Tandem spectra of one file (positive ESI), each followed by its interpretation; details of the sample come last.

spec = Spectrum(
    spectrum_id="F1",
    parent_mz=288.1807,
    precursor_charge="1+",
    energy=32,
    msms=[(83.085, 30, "C6H11+"), (95.085, 55, "C7H11+ loss of C7H15NO5"), (97.065, 88, "C6H9O+ loss of C8H17NO4"), (99.044, 100, "C5H7O2+ loss of C9H19NO3"), (101.060, 41, "C5H9O2+ loss of C9H17NO3"), (109.065, 30, "C7H9O+ loss of C7H17NO4"), (109.101, 46, "C8H13+ loss of C6H13NO5"), (111.080, 83, "C7H11O+ loss of C7H15NO4"), (113.060, 88, "C6H9O2+ loss of C8H17NO3"), (123.080, 85), (151.111, 29, "C10H15O+ loss of C4H11NO4"), (169.122, 38, "C10H17O2+ loss of C4H9NO3"), (211.133, 37, "C12H19O3+ loss of C2H7NO2"), (253.143, 61, "C14H21O4+ loss of H2O + NH3"), (253.179, 39), (271.118, 29), (271.153, 54, "C14H23O5+ loss of NH3"), (271.222, 37)]
)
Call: Best ion formula, uncertain: C14H26NO5+. Estimated probability 0.89. Retention 731 s.

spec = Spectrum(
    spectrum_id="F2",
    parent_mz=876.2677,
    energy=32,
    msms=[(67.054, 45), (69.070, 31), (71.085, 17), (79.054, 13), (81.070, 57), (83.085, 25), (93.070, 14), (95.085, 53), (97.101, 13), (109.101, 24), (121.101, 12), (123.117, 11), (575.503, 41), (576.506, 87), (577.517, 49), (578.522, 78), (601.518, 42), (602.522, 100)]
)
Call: Low-mass fragments fit 109.101 C8H13+, 97.101 C7H13+, 95.085 C7H11+, 93.070 C7H9+, 83.085 C6H11+, 81.070 C6H9+, 79.054 C6H7+, 71.085 C5H11+, 69.070 C5H9+, 67.054 C5H7+. Formula: undetermined. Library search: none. The spectrum may be mixed. Retention 605 s.

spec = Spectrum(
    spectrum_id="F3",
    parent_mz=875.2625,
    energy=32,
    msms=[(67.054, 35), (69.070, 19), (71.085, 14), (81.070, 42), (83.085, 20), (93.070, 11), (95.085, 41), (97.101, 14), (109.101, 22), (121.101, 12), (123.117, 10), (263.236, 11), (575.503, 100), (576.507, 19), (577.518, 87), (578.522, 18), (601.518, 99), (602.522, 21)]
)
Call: Low-mass fragments fit 109.101 C8H13+, 97.101 C7H13+, 95.085 C7H11+, 93.070 C7H9+, 83.085 C6H11+, 81.070 C6H9+, 71.085 C5H11+, 69.070 C5H9+, 67.054 C5H7+. Formula: undetermined. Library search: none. The spectrum may be mixed. Retention 605 s.

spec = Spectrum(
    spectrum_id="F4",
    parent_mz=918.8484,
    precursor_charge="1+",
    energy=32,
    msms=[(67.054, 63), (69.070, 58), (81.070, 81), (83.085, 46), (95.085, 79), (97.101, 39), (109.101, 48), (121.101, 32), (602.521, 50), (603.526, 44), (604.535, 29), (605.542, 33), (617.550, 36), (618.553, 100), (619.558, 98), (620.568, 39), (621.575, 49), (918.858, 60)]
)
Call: Low-mass fragments fit 109.101 C8H13+, 97.101 C7H13+, 95.085 C7H11+, 83.085 C6H11+, 81.070 C6H9+, 69.070 C5H9+, 67.054 C5H7+. Formula: undetermined. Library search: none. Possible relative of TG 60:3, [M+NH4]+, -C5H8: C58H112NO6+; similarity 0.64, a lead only. Retention 611 s.

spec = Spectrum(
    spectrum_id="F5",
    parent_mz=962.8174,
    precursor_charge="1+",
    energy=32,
    msms=[(67.054, 26, "C5H7+"), (69.070, 14, "C5H9+"), (79.054, 14, "C6H7+"), (81.070, 32, "C6H9+"), (91.054, 16, "C7H7+"), (93.070, 15, "C7H9+"), (95.085, 30, "C7H11+"), (109.101, 14, "C8H13+"), (264.268, 59, "C18H34N+"), (265.272, 34), (615.628, 13), (617.550, 100, "C40H73O4+"), (641.550, 14, "C42H73O4+"), (647.504, 14, "C43H67O4+"), (943.867, 16), (944.871, 43), (945.793, 12, "C62H105O6+ loss of NH3"), (962.817, 26, "precursor")]
)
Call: Best ion formula, uncertain: C62H108NO6+. Estimated probability 0.83. Retention 602 s.

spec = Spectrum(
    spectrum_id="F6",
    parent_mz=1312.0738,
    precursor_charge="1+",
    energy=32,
    msms=[(91.054, 12, "C7H7+"), (93.070, 13, "C7H9+"), (95.049, 15, "C6H7O+"), (95.085, 32, "C7H11+"), (109.065, 100, "C7H9O+"), (109.101, 21, "C8H13+"), (123.116, 12), (135.080, 67, "C9H11O+"), (151.075, 71, "C9H11O2+"), (239.236, 16, "C16H31O+"), (407.314, 33), (408.319, 14), (575.503, 26), (576.508, 25), (589.481, 14), (613.484, 25), (614.489, 21), (870.732, 12)]
)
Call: Best ion formula, uncertain: C82H144NaO10+. Retention 592 s.

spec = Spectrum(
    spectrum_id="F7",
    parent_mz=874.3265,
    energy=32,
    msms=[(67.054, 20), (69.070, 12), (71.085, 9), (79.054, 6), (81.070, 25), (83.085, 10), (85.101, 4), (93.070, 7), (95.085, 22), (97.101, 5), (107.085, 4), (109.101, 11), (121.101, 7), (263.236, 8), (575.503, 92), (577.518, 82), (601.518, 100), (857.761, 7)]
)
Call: Low-mass fragments fit 109.101 C8H13+, 97.101 C7H13+, 95.085 C7H11+, 93.070 C7H9+, 83.085 C6H11+, 81.070 C6H9+, 79.054 C6H7+, 71.085 C5H11+, 69.070 C5H9+, 67.054 C5H7+. Formula: undetermined. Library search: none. The spectrum may be mixed. Retention 606 s.

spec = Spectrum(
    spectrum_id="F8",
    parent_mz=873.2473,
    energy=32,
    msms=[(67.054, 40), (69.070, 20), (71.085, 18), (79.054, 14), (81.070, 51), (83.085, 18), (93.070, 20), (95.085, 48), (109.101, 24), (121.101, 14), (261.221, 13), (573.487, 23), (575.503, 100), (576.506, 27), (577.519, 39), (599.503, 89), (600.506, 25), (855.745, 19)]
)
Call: Low-mass fragments fit 109.101 C8H13+, 95.085 C7H11+, 93.070 C7H9+, 83.085 C6H11+, 81.070 C6H9+, 79.054 C6H7+, 71.085 C5H11+, 69.070 C5H9+, 67.054 C5H7+. Formula: undetermined. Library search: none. Retention 601 s.

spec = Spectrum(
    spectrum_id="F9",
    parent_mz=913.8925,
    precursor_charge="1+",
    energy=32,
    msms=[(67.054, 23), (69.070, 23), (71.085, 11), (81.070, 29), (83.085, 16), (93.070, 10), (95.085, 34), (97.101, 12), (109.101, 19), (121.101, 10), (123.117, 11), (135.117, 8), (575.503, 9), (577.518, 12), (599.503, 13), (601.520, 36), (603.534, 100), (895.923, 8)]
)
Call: Low-mass fragments fit 135.117 C10H15+, 109.101 C8H13+, 97.101 C7H13+, 95.085 C7H11+, 93.070 C7H9+, 83.085 C6H11+, 81.070 C6H9+, 71.085 C5H11+, 69.070 C5H9+, 67.054 C5H7+. Formula: undetermined. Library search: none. Retention 592 s.

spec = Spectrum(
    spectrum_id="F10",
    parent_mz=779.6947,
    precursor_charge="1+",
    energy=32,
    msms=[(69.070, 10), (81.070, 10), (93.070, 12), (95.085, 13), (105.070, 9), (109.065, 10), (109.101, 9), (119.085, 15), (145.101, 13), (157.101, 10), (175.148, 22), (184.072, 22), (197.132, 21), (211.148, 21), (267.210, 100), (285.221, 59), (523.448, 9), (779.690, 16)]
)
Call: Best ion formula, uncertain: C48H92NO6+. Retention 597 s.

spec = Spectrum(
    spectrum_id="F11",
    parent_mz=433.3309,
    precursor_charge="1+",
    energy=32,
    msms=[(57.070, 54, "C4H9+"), (59.061, 7), (60.081, 6), (71.085, 100, "C5H11+"), (81.070, 5, "C6H9+"), (85.101, 81, "C6H13+"), (95.085, 7, "C7H11+"), (97.065, 16, "C6H9O+"), (99.044, 12, "C5H7O2+"), (101.060, 6, "C5H9O2+"), (109.065, 6, "C7H9O+"), (109.101, 6, "C8H13+"), (111.080, 5, "C7H11O+"), (113.059, 7, "C6H9O2+"), (115.075, 5, "C6H11O2+"), (119.085, 6, "C9H11+"), (123.080, 12), (149.023, 72, "C8H5O3+")]
)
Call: Tentatively CCCCCCCCCCOC(=O)c1ccccc1C(=O)OCCC(C)CC(C)(C)C or a related isomer (C27H44O4, [M+H]+). Class: Benzene and substituted derivatives. Estimated probability 0.52. Retention 721 s.

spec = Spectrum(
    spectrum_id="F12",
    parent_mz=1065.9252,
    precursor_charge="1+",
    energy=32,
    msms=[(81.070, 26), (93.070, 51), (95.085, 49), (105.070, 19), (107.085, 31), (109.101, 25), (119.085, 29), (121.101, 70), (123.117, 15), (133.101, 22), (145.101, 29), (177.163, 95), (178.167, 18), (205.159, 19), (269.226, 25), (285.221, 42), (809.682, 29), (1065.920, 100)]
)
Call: Low-mass fragments fit 145.101 C11H13+, 133.101 C10H13+, 119.085 C9H11+, 109.101 C8H13+, 107.085 C8H11+, 105.070 C8H9+, 95.085 C7H11+, 93.070 C7H9+, 81.070 C6H9+. Formula: undetermined. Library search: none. Retention 633 s.

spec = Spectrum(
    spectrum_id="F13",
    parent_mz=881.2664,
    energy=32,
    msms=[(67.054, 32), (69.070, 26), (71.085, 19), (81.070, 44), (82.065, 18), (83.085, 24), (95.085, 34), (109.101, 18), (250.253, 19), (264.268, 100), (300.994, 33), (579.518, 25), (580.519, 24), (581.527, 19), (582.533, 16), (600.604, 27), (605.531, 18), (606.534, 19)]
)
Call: Low-mass fragments fit 109.101 C8H13+, 95.085 C7H11+, 83.085 C6H11+, 82.065 C5H8N+, 81.070 C6H9+, 71.085 C5H11+, 69.070 C5H9+, 67.054 C5H7+. Formula: undetermined. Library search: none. Retention 606 s.

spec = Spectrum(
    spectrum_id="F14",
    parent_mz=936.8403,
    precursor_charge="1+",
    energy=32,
    msms=[(67.054, 8, "C5H7+"), (69.070, 8, "C5H9+"), (71.085, 35, "C5H11+"), (81.070, 8, "C6H9+"), (83.085, 7, "C6H11+"), (85.101, 23, "C6H13+"), (91.054, 5, "C7H7+"), (93.070, 4), (95.085, 7, "C7H11+"), (97.101, 6, "C7H13+"), (109.101, 5, "C8H13+"), (293.226, 5, "C22H29+"), (311.237, 11, "C22H31O+"), (591.571, 100, "C39H75O3+"), (592.572, 8), (609.525, 11, "C41H69O3+"), (637.557, 11, "C43H73O3+"), (919.813, 6, "C61H107O5+ loss of NH3")]
)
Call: Best ion formula, uncertain: C61H110NO5+. Retention 615 s.

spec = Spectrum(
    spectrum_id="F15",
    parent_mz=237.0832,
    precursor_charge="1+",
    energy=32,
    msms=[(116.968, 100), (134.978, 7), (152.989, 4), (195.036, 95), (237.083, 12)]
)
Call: Reads as calcium adduct ion (CaC8H21O3S+). Estimated probability 0.93. Retention 720 s.

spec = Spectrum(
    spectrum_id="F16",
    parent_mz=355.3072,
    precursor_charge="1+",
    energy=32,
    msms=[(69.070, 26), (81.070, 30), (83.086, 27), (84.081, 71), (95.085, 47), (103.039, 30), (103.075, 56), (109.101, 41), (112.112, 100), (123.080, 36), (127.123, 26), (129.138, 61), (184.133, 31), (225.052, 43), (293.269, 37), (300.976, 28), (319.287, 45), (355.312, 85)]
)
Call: Losses from the precursor: 2 H2O to 319.287. Low-mass fragments fit 129.138 C7H17N2+, 127.123 C7H15N2+, 112.112 C7H14N+, 109.101 C8H13+, 103.039 C4H7O3+, 95.085 C7H11+, 84.081 C5H10N+, 83.086 C6H11+, 81.070 C6H9+, 69.070 C5H9+. Tentative formulas, best first: C19H39N4O2+ 0.25. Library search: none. The spectrum may be mixed. Retention 735 s.

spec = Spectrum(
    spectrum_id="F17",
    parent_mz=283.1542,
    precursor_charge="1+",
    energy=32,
    msms=[(69.070, 21, "C5H9+"), (81.070, 23, "C6H9+"), (95.085, 26, "C7H11+ loss of C8H12O5"), (97.064, 40, "C6H9O+ loss of C9H14O4"), (109.065, 21, "C7H9O+ loss of C8H14O4"), (109.101, 38, "C8H13+ loss of C7H10O5"), (111.044, 20, "C6H7O2+ loss of C9H16O3"), (113.060, 21, "C6H9O2+ loss of C9H14O3"), (121.101, 22), (123.080, 53), (137.096, 21, "C9H13O+ loss of C6H10O4"), (139.075, 20, "C8H11O2+ loss of C7H12O3"), (169.085, 19, "C9H13O3+ loss of C6H10O2"), (209.078, 20), (213.772, 21), (265.143, 25, "C15H21O4+ loss of H2O"), (265.180, 24), (283.152, 100, "precursor")]
)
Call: Ion C15H23O5+, likely [M+H]+ of C15H22O5; structure open. Estimated probability 0.74. The spectrum may be mixed. Retention 744 s.
Candidates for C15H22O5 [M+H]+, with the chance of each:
- artemisinin, CC1CCC2C(C)C(=O)OC3OC4(C)CCC1C32OO4 (0.28)
- CC(C=CC1(O)C2(C)COC1(C)CC(O)C2)=CC(=O)O (0.09)
- CC1CCC23OOC(C)(O2)C2OC3(C1)C(C)C(=O)C2C (0.05)
- something else (0.58)

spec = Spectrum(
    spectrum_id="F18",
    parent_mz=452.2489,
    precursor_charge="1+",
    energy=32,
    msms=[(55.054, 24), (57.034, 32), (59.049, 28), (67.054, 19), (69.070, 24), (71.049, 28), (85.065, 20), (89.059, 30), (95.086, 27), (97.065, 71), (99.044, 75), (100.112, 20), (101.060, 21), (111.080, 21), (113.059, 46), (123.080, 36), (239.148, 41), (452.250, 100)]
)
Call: Tentative formulas, best first: C20H38NO10+ 0.70. If C20H38NO10+: assigned ions: 239.148 C10H23O6+, 113.059 C6H9O2+, 111.080 C7H11O+, 101.060 C5H9O2+, 99.044 C5H7O2+, 97.065 C6H9O+, 95.086 C7H11+, 89.059 C4H9O2+, 85.065 C5H9O+, 71.049 C4H7O+, 69.070 C5H9+, 67.054 C5H7+, 59.049 C3H7O+, 57.034 C3H5O+, 55.054 C4H7+. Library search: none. Retention 670 s.

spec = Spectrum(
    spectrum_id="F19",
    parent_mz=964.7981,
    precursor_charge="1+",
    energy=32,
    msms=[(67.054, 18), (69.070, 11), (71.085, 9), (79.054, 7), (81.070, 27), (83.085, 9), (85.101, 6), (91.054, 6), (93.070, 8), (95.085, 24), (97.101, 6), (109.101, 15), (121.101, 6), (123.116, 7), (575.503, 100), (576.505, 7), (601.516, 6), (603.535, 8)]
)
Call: Low-mass fragments fit 109.101 C8H13+, 97.101 C7H13+, 95.085 C7H11+, 93.070 C7H9+, 91.054 C7H7+, 85.101 C6H13+, 83.085 C6H11+, 81.070 C6H9+, 79.054 C6H7+, 71.085 C5H11+, 69.070 C5H9+, 67.054 C5H7+. Formula: undetermined. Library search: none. Retention 587 s.

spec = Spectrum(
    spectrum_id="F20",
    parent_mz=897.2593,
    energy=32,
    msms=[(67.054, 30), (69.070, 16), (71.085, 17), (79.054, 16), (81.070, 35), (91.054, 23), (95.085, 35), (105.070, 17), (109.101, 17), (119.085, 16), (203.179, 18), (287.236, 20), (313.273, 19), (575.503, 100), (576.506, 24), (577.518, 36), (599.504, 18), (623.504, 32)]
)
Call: Low-mass fragments fit 119.085 C9H11+, 109.101 C8H13+, 105.070 C8H9+, 95.085 C7H11+, 91.054 C7H7+, 81.070 C6H9+, 79.054 C6H7+, 71.085 C5H11+, 69.070 C5H9+, 67.054 C5H7+. Formula: undetermined. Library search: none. The spectrum may be mixed. Retention 596 s.

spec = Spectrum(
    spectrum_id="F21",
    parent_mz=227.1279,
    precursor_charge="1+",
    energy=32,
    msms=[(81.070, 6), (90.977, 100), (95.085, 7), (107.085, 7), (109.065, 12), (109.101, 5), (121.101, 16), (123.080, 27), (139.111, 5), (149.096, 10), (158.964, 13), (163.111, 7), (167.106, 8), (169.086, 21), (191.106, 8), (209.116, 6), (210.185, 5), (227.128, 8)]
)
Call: Ion C12H19O4+, likely [M+H]+ of C12H18O4; structure open. Some main peaks are unassigned, so the spectrum may be mixed. The spectrum may be mixed. Retention 729 s.

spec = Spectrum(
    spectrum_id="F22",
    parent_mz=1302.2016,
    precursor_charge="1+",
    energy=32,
    msms=[(93.070, 4), (95.085, 9, "C7H11+"), (105.070, 4, "C8H9+"), (107.085, 4, "C8H11+"), (109.101, 8, "C8H13+"), (119.085, 4), (121.101, 4), (123.116, 4), (133.101, 4, "C10H13+"), (135.116, 8, "C10H15+"), (147.116, 14, "C11H15+"), (149.132, 5, "C11H17+"), (161.132, 11, "C12H17+"), (175.148, 6, "C13H19+"), (215.179, 3), (243.210, 4, "C18H27+"), (369.351, 100, "C27H45+"), (370.354, 11)]
)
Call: Best ion formula, uncertain: C90H157O4+. Estimated probability 0.69. Retention 624 s.

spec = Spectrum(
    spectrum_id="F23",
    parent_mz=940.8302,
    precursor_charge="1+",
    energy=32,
    msms=[(67.054, 78, "C5H7+"), (69.070, 51, "C5H9+"), (79.054, 39, "C6H7+"), (81.070, 100, "C6H9+"), (83.085, 49, "C6H11+"), (91.054, 41, "C7H7+"), (93.070, 45, "C7H9+"), (95.085, 99, "C7H11+"), (97.101, 36, "C7H13+"), (109.101, 58, "C8H13+"), (121.101, 35), (591.534, 58), (617.550, 38), (641.550, 76, "C40H74NaO4+"), (643.566, 60), (653.550, 39, "C41H74NaO4+"), (923.806, 74, "C58H108NaO6+ loss of NH3"), (940.825, 89, "precursor")]
)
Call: Best ion formula, uncertain: C58H111NNaO6+. Another ion of the same compound would help confirm this. Estimated probability 0.89. Retention 609 s.

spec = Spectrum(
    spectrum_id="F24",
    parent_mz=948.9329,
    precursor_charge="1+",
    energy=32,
    msms=[(67.054, 44, "C5H7+"), (69.070, 34, "C5H9+"), (71.085, 51, "C5H11+"), (81.070, 56, "C6H9+"), (83.085, 30, "C6H11+"), (85.101, 39, "C6H13+"), (91.054, 25, "C7H7+"), (93.070, 24, "C7H9+"), (95.085, 47, "C7H11+"), (109.101, 24, "C8H13+"), (603.533, 100), (619.603, 33, "C41H79O3+"), (621.618, 45, "C41H81O3+"), (647.630, 29, "C43H83O3+"), (649.516, 34), (649.647, 42, "C43H85O3+"), (675.664, 65, "C45H87O3+"), (931.775, 23)]
)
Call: Best ion formula, uncertain: C61H122NO5+. Estimated probability 0.90. Retention 648 s.

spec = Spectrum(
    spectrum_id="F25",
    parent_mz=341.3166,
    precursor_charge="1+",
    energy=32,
    msms=[(57.070, 8, "C4H9+"), (69.070, 6, "C5H9+"), (71.085, 6, "C5H11+"), (72.044, 6, "C3H6NO+"), (81.070, 6, "C6H9+"), (83.085, 5, "C6H11+"), (95.085, 9, "C7H11+"), (97.065, 9, "C6H9O+"), (109.065, 5, "C7H9O+"), (109.101, 8, "C8H13+"), (121.101, 4), (123.080, 9), (137.096, 5, "C9H13O+"), (212.164, 7, "C12H22NO2+ loss of C8H19N"), (229.191, 6, "C12H25N2O2+ loss of C8H16"), (299.258, 9), (313.321, 9, "C19H41N2O+ loss of CO"), (341.316, 100, "precursor")]
)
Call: Best ion formula, uncertain: C20H41N2O2+. This spectrum alone may not be enough to confirm it. Estimated probability 0.67. The spectrum may be mixed. Retention 717 s.
Candidates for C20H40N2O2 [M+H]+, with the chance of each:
- CCCCCCCCCCCCCCCC(=O)NCCCC(N)=O (in silico) (0.10)
- something else (0.90)

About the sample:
Source: Mus musculus
Instrument: Thermo Q Exactive HF hybrid Orbitrap
Sample: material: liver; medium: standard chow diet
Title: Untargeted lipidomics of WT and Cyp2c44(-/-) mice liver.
